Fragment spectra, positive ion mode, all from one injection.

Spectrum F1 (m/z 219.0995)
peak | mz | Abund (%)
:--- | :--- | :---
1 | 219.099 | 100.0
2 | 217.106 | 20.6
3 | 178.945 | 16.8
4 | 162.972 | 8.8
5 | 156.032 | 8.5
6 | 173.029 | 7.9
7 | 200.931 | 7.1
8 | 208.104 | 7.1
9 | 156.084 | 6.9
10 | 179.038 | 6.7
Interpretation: Composition C11H16NaO3+; not identified further. This ion alone may not settle the call. Elutes at 2.7 min.

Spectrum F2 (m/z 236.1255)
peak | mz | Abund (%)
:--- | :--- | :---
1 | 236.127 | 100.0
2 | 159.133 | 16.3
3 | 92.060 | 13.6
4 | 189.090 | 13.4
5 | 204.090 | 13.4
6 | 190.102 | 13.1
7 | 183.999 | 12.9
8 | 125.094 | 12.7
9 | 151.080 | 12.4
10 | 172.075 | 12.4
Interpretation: Tentative composition C11H19NNaO3+. This ion alone may not settle the call. Elutes at 2.8 min.

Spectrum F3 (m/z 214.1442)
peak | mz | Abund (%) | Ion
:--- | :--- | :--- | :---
1 | 144.102 | 100.0 | C7H14NO2+ (loss of C4H6O)
2 | 140.106 | 79.4 | C8H14NO+ (loss of C3H6O2)
3 | 214.143 | 67.5 | precursor
4 | 168.102 | 37.1 | C9H14NO2+ (loss of C2H6O)
5 | 145.105 | 13.0 | 
6 | 164.071 | 12.2 | 
7 | 103.899 | 10.0 | 
8 | 163.142 | 10.0 | 
9 | 116.069 | 8.2 | C5H10NO2+ (loss of C6H10O)
10 | 142.084 | 8.2 | 
Interpretation: Likely formula C11H19NO3 ([M+H]+, ion C11H20NO3+). Confidence 0.77. Elutes at 2.9 min.

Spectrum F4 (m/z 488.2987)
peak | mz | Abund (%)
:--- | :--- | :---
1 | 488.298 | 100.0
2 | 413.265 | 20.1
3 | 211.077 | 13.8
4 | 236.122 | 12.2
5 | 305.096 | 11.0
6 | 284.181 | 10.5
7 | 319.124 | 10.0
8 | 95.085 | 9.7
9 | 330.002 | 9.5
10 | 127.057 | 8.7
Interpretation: Tentative composition C26H43NNaO6+. This scan alone may not settle the call. Elutes at 3.0 min.

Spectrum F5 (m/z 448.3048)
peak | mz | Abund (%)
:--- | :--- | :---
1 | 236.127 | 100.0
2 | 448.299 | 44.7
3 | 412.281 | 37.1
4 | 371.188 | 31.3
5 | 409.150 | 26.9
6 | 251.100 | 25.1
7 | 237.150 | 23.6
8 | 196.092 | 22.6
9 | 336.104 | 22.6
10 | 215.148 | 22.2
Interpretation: Tentative composition C26H42NO5+. This scan alone may not settle the call. Elutes at 3.0 min.

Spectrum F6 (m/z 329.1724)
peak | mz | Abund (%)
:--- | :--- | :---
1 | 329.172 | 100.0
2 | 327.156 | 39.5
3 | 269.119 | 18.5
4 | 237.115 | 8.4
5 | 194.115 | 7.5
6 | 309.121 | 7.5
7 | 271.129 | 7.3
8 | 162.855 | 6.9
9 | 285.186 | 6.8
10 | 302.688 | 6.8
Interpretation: Tentative composition C18H26NaO4+. This ion alone may not settle the call. Elutes at 3.2 min.

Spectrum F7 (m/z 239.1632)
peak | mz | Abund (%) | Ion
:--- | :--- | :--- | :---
1 | 179.144 | 100.0 | C12H19O+ (loss of C2H4O2)
2 | 239.162 | 41.5 | 
3 | 221.151 | 15.3 | C14H21O2+ (loss of H2O)
4 | 237.157 | 12.1 | 
5 | 180.147 | 10.2 | 
6 | 123.113 | 9.9 | 
7 | 162.975 | 9.6 | 
8 | 193.157 | 7.9 | C13H21O+ (loss of CH2O2)
9 | 237.130 | 7.4 | 
10 | 183.085 | 6.7 | 
Interpretation: Tentative composition C14H23O3+. Confidence 0.60. Elutes at 3.8 min.

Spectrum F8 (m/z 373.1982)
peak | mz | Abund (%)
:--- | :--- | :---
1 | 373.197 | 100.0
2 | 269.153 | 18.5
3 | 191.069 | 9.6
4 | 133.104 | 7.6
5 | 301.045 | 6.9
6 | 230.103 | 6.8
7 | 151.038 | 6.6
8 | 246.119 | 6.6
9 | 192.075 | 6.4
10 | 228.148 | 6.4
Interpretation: Tentative composition C20H30NaO5+. This scan alone may not settle the call. Elutes at 4.0 min.

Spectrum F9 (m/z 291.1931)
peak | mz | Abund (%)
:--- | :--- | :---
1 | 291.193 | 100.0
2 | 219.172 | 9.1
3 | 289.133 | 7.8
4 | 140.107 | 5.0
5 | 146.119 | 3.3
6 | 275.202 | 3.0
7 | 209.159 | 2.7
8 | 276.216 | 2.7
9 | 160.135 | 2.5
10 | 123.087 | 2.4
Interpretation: Tentative composition C18H27O3+. This scan alone may not settle the call. Elutes at 5.0 min.

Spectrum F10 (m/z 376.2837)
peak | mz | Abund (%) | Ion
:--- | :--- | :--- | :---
1 | 344.259 | 100.0 | C22H34NO2+ (loss of CH4O)
2 | 376.281 | 28.9 | precursor
3 | 121.065 | 27.3 | C8H9O+
4 | 345.255 | 25.5 | 
5 | 346.270 | 14.0 | C22H36NO2+ (loss of CH2O)
6 | 136.126 | 11.1 | 
7 | 179.108 | 10.1 | C11H15O2+
8 | 234.852 | 10.1 | 
9 | 147.136 | 9.5 | 
10 | 281.179 | 9.3 | 
Interpretation: Tentative composition C23H38NO3+. Confidence 0.71. Elutes at 5.1 min.
Possible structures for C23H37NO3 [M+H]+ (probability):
N-[2-(4-hydroxyphenyl)ethyl]-14-methoxytetradec-9-enamide, COCCCCC=CCCCCCCCC(=O)NCCc1ccc(O)cc1 0.10
something else 0.90

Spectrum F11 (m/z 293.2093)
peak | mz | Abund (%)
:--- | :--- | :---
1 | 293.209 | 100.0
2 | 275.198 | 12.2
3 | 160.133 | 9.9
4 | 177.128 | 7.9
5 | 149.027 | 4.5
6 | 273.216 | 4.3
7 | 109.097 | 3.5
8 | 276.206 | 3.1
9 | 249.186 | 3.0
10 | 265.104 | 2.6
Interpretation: Tentative composition C18H29O3+. Elutes at 5.3 min.

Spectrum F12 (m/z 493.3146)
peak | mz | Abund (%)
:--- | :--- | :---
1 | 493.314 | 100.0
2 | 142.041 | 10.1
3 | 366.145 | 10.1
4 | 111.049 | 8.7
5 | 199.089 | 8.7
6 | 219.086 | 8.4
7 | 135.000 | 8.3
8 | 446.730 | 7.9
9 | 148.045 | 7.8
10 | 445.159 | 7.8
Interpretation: Composition C26H46NaO7+; not identified further. This ion alone may not settle the call. Elutes at 5.5 min.

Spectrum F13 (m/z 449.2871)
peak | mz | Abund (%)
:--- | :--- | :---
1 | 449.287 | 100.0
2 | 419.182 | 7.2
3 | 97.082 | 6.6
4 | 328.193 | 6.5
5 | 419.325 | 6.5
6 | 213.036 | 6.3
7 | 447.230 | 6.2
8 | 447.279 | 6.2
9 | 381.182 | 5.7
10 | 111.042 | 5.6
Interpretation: Composition C24H42NaO6+; not identified further. This ion alone may not settle the call. Elutes at 5.5 min.

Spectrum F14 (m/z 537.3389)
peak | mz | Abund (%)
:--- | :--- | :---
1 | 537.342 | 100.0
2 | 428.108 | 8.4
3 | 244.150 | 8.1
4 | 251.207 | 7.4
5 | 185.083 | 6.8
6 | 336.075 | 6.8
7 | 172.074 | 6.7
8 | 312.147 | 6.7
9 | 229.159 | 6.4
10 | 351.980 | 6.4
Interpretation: Tentative composition C28H50NaO8+. This scan alone may not settle the call. Elutes at 5.5 min.

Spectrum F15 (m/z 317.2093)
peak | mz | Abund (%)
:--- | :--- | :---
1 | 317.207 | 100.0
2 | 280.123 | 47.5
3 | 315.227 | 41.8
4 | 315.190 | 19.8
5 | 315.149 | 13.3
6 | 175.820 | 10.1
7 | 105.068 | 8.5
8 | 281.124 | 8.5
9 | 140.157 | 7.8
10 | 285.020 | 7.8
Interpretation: Tentative composition C20H29O3+. This scan alone may not settle the call. Much of the strong signal is not assigned to this ion. Elutes at 5.5 min.

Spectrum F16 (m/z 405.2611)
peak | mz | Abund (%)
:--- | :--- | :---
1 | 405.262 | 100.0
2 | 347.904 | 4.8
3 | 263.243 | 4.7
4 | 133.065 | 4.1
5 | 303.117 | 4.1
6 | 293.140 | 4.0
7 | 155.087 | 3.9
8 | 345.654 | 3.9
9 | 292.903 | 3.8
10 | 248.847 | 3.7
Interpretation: Tentative composition C22H38NaO5+. This scan alone may not settle the call. Elutes at 5.5 min.

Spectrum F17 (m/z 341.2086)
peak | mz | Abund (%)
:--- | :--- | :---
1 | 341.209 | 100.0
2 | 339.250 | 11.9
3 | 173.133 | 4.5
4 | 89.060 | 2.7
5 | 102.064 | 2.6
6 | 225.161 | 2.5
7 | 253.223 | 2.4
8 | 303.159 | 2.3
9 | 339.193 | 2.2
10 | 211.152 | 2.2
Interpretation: Tentative composition C20H30NaO3+. This ion alone may not settle the call. Elutes at 5.9 min.

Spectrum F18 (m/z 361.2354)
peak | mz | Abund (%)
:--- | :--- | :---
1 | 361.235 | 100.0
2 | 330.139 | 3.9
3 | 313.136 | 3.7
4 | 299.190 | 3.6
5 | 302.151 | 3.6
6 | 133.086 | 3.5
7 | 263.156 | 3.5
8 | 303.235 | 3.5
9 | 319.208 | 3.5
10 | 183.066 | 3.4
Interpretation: Tentative composition C22H33O4+. This scan alone may not settle the call. Elutes at 6.1 min.

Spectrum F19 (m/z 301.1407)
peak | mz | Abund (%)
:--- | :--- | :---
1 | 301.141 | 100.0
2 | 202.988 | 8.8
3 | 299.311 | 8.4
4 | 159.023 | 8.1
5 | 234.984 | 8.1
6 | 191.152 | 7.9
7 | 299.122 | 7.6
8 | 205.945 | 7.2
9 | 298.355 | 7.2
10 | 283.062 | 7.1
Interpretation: Tentative composition C16H22NaO4+. This ion alone may not settle the call. Elutes at 6.1 min.

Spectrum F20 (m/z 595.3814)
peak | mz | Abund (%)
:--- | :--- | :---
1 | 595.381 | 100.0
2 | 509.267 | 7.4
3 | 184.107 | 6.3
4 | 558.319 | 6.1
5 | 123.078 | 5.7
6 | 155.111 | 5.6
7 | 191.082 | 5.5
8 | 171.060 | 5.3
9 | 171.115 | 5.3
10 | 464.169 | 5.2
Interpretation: Tentative composition C31H56NaO9+. This ion alone may not settle the call. Elutes at 6.3 min.

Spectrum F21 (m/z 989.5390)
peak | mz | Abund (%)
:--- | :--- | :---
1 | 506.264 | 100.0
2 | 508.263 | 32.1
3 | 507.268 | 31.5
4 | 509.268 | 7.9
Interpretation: Tentative composition C52H84Cl2N2NaO10+. Confidence 0.57. Elutes at 6.3 min.

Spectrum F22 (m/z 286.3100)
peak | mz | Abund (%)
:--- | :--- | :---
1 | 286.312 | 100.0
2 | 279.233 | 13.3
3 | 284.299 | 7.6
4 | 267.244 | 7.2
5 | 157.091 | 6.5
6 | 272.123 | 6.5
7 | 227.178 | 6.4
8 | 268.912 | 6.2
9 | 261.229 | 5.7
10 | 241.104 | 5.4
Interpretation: Tentative composition C18H40NO+. This scan alone may not settle the call. Elutes at 6.3 min.

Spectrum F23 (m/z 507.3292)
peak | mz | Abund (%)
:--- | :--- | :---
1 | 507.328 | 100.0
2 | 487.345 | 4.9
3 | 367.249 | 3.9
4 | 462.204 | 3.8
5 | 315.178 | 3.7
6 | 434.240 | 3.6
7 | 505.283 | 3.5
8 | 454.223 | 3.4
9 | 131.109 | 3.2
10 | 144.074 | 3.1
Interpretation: Tentative composition C29H47O7+. This scan alone may not settle the call. Elutes at 6.4 min.

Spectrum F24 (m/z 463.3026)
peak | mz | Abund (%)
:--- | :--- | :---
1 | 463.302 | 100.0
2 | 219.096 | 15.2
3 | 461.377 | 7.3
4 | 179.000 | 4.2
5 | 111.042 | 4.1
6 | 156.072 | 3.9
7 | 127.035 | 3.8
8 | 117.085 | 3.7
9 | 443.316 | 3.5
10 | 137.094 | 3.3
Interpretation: Composition C25H44NaO6+; not identified further. This ion alone may not settle the call. Elutes at 6.4 min.

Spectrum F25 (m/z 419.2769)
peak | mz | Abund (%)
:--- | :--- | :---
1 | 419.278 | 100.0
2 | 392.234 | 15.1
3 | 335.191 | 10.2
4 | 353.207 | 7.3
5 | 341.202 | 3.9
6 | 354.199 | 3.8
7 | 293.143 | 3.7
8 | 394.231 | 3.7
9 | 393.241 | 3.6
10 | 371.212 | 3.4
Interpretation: Composition C23H40NaO5+; not identified further. This ion alone may not settle the call. Elutes at 6.5 min.

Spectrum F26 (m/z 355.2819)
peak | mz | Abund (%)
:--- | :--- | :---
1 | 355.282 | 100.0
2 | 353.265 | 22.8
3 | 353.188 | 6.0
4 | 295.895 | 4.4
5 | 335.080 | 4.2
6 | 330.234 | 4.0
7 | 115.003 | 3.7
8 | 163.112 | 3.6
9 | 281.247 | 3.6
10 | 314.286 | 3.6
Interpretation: Tentative composition C21H39O4+. This scan alone may not settle the call. Elutes at 6.6 min.

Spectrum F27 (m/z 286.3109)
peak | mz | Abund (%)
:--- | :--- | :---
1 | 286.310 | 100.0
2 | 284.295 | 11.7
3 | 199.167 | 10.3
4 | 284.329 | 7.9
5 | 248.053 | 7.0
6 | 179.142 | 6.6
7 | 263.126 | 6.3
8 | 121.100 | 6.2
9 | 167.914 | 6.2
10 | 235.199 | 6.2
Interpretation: Tentative composition C18H40NO+. This scan alone may not settle the call. Elutes at 6.9 min.

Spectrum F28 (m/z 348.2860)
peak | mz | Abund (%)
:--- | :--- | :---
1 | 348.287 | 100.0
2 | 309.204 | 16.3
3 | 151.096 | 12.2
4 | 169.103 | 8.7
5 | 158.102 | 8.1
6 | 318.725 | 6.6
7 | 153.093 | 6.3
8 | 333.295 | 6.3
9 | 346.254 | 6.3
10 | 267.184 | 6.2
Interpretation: Composition C20H39NNaO2+; not identified further. This ion alone may not settle the call. Elutes at 6.9 min.

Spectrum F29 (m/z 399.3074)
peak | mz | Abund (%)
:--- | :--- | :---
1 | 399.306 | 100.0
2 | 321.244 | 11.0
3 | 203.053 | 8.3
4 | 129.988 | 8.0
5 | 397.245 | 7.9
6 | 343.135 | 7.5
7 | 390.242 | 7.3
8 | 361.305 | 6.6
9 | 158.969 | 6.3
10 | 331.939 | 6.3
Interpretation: Tentative composition C21H44NaO5+. This ion alone may not settle the call. Elutes at 7.0 min.

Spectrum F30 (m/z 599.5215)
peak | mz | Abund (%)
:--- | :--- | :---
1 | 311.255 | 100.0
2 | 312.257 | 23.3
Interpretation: Tentative composition C34H72NaO6+. Confidence 0.66. Elutes at 7.2 min.

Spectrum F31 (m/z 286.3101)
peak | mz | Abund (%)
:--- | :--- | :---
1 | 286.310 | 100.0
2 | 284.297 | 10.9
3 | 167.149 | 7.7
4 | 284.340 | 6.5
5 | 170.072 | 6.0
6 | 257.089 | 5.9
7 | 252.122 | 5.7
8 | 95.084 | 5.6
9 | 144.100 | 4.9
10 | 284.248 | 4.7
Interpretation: Tentative composition C18H40NO+. This scan alone may not settle the call. Elutes at 7.4 min.

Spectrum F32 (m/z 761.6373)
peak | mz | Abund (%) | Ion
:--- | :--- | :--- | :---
1 | 392.312 | 100.0 | 
2 | 262.176 | 44.3 | C14H25NNaO2+
3 | 393.314 | 26.7 | 
4 | 263.180 | 19.7 | 
5 | 374.296 | 10.1 | 
6 | 313.179 | 8.4 | 
7 | 394.312 | 7.9 | 
8 | 197.085 | 7.1 | 
9 | 242.927 | 6.3 | 
10 | 349.219 | 6.2 | 
Interpretation: Tentative composition C44H86N2NaO6+. This scan alone may not settle the call. Confidence 0.75. Elutes at 7.4 min.

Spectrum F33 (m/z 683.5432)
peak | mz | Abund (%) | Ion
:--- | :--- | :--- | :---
1 | 353.265 | 100.0 | 
2 | 354.269 | 29.9 | 
3 | 681.405 | 11.2 | 
4 | 351.291 | 10.0 | C22H39O3+
5 | 356.907 | 7.8 | 
6 | 681.462 | 7.7 | 
7 | 428.219 | 7.5 | 
8 | 367.822 | 7.3 | 
9 | 442.178 | 7.0 | 
10 | 219.142 | 6.6 | 
Interpretation: Composition C38H76NaO8+; not identified further. This scan alone may not settle the call. Confidence 0.91. Elutes at 7.9 min.

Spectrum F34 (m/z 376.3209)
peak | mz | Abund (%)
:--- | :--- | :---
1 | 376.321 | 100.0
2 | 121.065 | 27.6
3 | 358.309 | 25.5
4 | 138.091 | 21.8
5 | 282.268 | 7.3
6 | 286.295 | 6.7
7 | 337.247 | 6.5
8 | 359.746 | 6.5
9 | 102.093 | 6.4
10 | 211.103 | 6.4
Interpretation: [M+H]+ of C24H41NO2; a weak lead is N-[2-(4-hydroxyphenyl)ethyl]hexadecanamide, CCCCCCCCCCCCCCCC(=O)NCCc1ccc(O)cc1 or something close to it. Elutes at 8.2 min.

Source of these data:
Organism: Cyanobacteria
Instrument: maXis
Preparation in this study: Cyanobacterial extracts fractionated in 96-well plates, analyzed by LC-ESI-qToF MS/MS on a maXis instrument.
Run details: method: LC-ESI-qToF MS/MS, maXis
Data set: Cyanobacteria
